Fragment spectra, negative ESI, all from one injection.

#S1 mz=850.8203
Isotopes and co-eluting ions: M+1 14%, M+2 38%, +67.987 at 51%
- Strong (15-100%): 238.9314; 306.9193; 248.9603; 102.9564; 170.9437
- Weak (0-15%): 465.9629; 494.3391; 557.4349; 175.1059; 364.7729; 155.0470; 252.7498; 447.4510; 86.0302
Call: Reads as salt cluster ion (C12H12O24ClNa12-). Estimated probability 0.87. tR 15.9 min. Energy setting: 30.

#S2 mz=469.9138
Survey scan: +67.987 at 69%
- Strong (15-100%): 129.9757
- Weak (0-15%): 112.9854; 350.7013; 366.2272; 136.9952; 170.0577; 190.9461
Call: Likely inorganic or metal-containing ion. Estimated probability 0.65. tR 15.9 min. Energy setting: 30.

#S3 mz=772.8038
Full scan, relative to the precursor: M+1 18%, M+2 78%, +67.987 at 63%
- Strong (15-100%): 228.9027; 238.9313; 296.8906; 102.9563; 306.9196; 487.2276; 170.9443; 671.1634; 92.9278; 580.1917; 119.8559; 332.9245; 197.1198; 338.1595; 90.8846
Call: Reads as salt cluster ion (C10H10O20Cl2Na11-). Estimated probability 0.85. tR 15.9 min. Energy setting: 30.

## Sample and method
Organism: Helicoverpa armigera
Mass spectrometer: Thermo Fusion Tribrid Orbitrap
Run details: time: early response (0.5-6 h); treatment: artificial diet with rCanPI-7 protease inhibitor; method: negative mode; medium: artificial diet; material: whole larvae; chromatography: Reversed phase; ACQUITY UPLC HSS T3 (100 x 2.1mm,1.8um)
Study: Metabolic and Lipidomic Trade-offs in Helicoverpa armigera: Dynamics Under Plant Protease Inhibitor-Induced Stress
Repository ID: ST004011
